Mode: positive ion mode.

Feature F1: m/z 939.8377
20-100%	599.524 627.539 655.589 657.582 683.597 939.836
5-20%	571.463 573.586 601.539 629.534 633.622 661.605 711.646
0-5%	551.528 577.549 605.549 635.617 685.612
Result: Best ion formula, uncertain: C59H112NaO6+. Elutes at 29.6 min.
Assigned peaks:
  939.836 C59H112NaO6+ precursor
  685.612 C43H82NaO4+
  683.597 C43H80NaO4+
  655.589 C40H79O6+
  633.622 C42H81O3+
  605.549 C37H74NaO4+

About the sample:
Organism or sample type: Homo sapiens
Instrument: LTQ Orbitrap Velos
Strain: HEK293T
Material: cells
Time: 48 h
Treatment: viral protein NSP5 C145A mutant plasmid
Dataset: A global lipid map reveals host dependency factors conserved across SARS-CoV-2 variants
